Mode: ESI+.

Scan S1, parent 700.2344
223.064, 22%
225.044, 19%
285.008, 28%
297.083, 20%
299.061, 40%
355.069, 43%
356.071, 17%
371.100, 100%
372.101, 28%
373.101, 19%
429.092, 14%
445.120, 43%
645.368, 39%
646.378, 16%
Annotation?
Reads as siloxane background ion. A better scan would help confirm this. Retention 13.8 min.

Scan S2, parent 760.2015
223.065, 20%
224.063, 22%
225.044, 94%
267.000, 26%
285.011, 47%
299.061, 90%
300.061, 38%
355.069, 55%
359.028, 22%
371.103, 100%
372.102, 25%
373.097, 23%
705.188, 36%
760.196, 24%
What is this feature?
Reads as siloxane background ion. Retention 13.8 min.

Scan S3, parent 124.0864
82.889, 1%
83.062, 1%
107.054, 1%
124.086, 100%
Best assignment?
The ion is C6H10N3+. A better scan would help confirm this. Retention 13.9 min.

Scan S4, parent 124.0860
83.059, 1% (C4H7N2+ loss of C2H3N)
84.055, 2% (C3H6N3+ loss of C3H4)
124.086, 100% (C6H10N3+ precursor)
What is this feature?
The ion is C6H10N3+. A better scan would help confirm this. Retention 13.9 min.

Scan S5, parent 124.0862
83.061, 3% (C4H7N2+ loss of C2H3N)
84.044, 1%
100.948, 1%
124.086, 100% (C6H10N3+ precursor)
Best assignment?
Tentative composition C6H10N3+. Retention 13.9 min.

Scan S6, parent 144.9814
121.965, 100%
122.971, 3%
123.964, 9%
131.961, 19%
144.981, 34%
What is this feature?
Reads as inorganic or metal-containing ion. Retention 13.9 min.

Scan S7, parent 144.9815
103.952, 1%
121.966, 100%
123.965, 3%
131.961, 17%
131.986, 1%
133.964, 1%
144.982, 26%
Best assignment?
Reads as inorganic or metal-containing ion. Retention 13.9 min.

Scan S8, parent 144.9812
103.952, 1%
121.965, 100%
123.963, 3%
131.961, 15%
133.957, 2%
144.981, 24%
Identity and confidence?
Reads as inorganic or metal-containing ion. Retention 13.9 min.

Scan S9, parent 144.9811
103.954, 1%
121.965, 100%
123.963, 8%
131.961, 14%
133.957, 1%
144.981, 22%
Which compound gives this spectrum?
Reads as inorganic or metal-containing ion. Retention 14.0 min.

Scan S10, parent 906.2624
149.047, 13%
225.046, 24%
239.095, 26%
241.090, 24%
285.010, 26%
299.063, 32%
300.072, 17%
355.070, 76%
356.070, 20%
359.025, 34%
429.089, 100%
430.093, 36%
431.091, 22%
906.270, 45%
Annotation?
Reads as siloxane background ion. A better scan would help confirm this. Retention 14.0 min.

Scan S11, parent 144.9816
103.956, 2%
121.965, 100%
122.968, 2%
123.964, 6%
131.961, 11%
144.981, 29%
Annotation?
Reads as inorganic or metal-containing ion. Retention 14.0 min.

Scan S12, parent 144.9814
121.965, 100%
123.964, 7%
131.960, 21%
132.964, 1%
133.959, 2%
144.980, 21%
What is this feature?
Reads as inorganic or metal-containing ion. Retention 14.0 min.

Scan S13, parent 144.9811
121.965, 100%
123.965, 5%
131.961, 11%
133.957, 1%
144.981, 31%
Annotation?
Reads as inorganic or metal-containing ion. Retention 14.1 min.

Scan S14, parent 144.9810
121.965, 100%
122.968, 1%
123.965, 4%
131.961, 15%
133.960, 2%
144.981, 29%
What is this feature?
Reads as inorganic or metal-containing ion. Retention 14.1 min.

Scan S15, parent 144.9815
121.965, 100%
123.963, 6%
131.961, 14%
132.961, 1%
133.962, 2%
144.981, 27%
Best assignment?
Reads as inorganic or metal-containing ion. Retention 14.1 min.

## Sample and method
Organism or sample type: Citrus sinensis
Acquired on: maXis 4G
Study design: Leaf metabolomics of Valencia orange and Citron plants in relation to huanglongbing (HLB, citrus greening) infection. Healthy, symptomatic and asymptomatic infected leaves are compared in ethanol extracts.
Run details: material: leaf; strain: Valencia orange; extract: ethanol
Dataset: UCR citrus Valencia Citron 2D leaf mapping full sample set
